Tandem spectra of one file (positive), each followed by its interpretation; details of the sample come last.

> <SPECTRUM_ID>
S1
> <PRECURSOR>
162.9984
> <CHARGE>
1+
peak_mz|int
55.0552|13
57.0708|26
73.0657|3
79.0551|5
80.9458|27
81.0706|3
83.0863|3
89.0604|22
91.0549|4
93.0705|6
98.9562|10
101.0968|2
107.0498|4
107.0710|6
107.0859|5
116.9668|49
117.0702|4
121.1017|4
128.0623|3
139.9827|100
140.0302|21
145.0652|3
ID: Likely inorganic or metal-containing ion. (p = 0.80). Retention time: 2.4 min.

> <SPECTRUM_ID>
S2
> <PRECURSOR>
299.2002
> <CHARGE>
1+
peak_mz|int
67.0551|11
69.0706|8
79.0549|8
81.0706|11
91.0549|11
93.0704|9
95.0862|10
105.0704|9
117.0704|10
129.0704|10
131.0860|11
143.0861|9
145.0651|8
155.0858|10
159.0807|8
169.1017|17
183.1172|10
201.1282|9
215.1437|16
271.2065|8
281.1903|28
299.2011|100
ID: Ion formula C20H27O2+; adduct and structure open. (p = 1.00). Retention time: 2.6 min.
Peak assignments: m/z 299.2011 C20H27O2+ (precursor); m/z 271.2065 C19H27O+ (loss of CO); m/z 215.1437 C15H19O+ (loss of C5H8O); m/z 201.1282 C14H17O+ (loss of C6H10O); m/z 183.1172 C14H15+ (loss of C6H12O2); m/z 169.1017 C13H13+ (loss of C7H14O2); m/z 159.0807 C11H11O+ (loss of C9H16O); m/z 155.0858 C12H11+ (loss of C8H16O2); m/z 145.0651 C10H9O+ (loss of C10H18O); m/z 143.0861 C11H11+ (loss of C9H16O2); m/z 131.0860 C10H11+ (loss of C10H16O2); m/z 129.0704 C10H9+ (loss of C10H18O2); m/z 117.0704 C9H9+ (loss of C11H18O2); m/z 105.0704 C8H9+ (loss of C12H18O2); m/z 95.0862 C7H11+; m/z 93.0704 C7H9+; m/z 91.0549 C7H7+; m/z 81.0706 C6H9+; m/z 79.0549 C6H7+; m/z 69.0706 C5H9+; m/z 67.0551 C5H7+

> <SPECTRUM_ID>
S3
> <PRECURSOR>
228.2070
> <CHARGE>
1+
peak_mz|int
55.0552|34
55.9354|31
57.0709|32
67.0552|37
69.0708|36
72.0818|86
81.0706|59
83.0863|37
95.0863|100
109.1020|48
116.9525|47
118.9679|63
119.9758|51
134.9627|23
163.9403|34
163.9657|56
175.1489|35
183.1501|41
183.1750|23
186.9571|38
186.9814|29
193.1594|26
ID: Ion formula C12H26N3O+; adduct and structure open. A better scan would help confirm this. (p = 0.94). Retention time: 2.6 min.
Peak assignments: m/z 183.1501 C10H19N2O+ (loss of C2H7N); m/z 109.1020 C8H13+ (loss of C4H13N3O); m/z 95.0863 C7H11+ (loss of C5H15N3O); m/z 83.0863 C6H11+ (loss of C6H15N3O); m/z 81.0706 C6H9+ (loss of C6H17N3O); m/z 72.0818 C4H10N+ (loss of C8H16N2O); m/z 69.0708 C5H9+ (loss of C7H17N3O); m/z 67.0552 C5H7+ (loss of C7H19N3O); m/z 57.0709 C4H9+ (loss of C8H17N3O); m/z 55.0552 C4H7+ (loss of C8H19N3O)

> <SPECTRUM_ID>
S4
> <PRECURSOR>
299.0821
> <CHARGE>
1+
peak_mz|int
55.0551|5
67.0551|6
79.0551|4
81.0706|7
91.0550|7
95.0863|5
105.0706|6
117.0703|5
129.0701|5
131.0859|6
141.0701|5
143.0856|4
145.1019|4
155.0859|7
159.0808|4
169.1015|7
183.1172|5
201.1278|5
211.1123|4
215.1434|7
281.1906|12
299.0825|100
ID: Fragments with one fitting formula: 169.1015 C13H13+, 155.0859 C12H11+, 145.1019 C11H13+, 143.0856 C11H11+, 141.0701 C11H9+, 131.0859 C10H11+, 129.0701 C10H9+, 117.0703 C9H9+, 105.0706 C8H9+, 95.0863 C7H11+, 91.0550 C7H7+, 81.0706 C6H9+, 79.0551 C6H7+, 67.0551 C5H7+, 55.0551 C4H7+. Commonly read as 91.0550 (benzyl or tropylium), though other structures fit. Formula: undetermined. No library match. Retention time: 2.6 min.

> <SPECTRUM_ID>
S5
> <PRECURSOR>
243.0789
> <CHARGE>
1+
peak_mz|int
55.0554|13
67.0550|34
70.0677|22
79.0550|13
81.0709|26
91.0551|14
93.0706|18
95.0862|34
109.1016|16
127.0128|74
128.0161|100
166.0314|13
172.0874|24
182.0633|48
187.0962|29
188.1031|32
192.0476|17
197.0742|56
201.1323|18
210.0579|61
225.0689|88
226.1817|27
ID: Losses from the precursor: H2O to 225.0689, CH2O2 to 197.0742. Fragments with one fitting formula: 109.1016 C8H13+, 95.0862 C7H11+, 93.0706 C7H9+, 91.0551 C7H7+, 81.0709 C6H9+, 79.0550 C6H7+, 67.0550 C5H7+. Formula: undetermined. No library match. Retention time: 2.5 min.

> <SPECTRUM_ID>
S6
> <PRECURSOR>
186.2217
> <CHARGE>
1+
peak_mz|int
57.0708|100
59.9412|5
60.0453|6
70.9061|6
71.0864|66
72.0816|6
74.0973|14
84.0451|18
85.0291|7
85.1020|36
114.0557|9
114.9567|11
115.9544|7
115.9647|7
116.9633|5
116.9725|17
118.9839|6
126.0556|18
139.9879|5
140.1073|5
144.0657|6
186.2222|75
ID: Ion formula C12H28N+; adduct and structure open. A better scan would help confirm this. (p = 0.96). Retention time: 2.6 min.
Peak assignments: m/z 186.2222 C12H28N+ (precursor); m/z 85.1020 C6H13+ (loss of C6H15N); m/z 74.0973 C4H12N+ (loss of C8H16); m/z 72.0816 C4H10N+ (loss of C8H18); m/z 71.0864 C5H11+ (loss of C7H17N); m/z 57.0708 C4H9+ (loss of C8H19N)

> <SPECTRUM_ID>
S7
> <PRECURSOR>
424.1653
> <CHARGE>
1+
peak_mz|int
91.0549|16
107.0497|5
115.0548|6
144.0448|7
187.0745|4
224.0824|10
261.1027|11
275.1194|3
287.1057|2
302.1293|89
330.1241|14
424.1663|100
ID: Likely coelenterazine, Oc1ccc(Cc2nc3c(Cc4ccccc4)nc(-c4ccc(O)cc4)cn3c2O)cc1 (C26H21N3O3, [M+H]+). Likely class: Imidazopyrazines. (p = 0.80). Retention time: 2.5 min.
Peak assignments: m/z 424.1663 C26H22N3O3+ (precursor); m/z 330.1241 C20H16N3O2+ (loss of C6H6O); m/z 302.1293 C19H16N3O+ (loss of C7H6O2); m/z 261.1027 C17H13N2O+ (loss of C9H9NO2); m/z 224.0824 C13H10N3O+; m/z 144.0448 C9H6NO+; m/z 115.0548 C9H7+; m/z 107.0497 C7H7O+ hydroxybenzyl; m/z 91.0549 C7H7+ benzyl/tropylium
Ranked candidates for C26H21N3O3 [M+H]+: coelenterazine, Oc1ccc(Cc2nc3c(Cc4ccccc4)nc(-c4ccc(O)cc4)cn3c2O)cc1: 0.80; something else: 0.20

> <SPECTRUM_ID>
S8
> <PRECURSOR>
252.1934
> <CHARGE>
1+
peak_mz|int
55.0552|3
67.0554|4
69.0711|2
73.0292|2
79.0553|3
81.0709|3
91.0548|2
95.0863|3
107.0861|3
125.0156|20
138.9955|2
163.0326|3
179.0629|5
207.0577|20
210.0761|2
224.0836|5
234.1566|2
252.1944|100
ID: Ion formula C13H27NNaO2+; adduct and structure open. This ion alone may not settle the call. Retention time: 2.6 min.

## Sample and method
Organism: Mus musculus
Mass spectrometer: Q Exactive Plus
Latitude and longitude as deposited: 35.19 N, 97.44 W
Extract: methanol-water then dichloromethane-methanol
Material: lung tissue
Health: healthy
Treatment: uninfected control
Method: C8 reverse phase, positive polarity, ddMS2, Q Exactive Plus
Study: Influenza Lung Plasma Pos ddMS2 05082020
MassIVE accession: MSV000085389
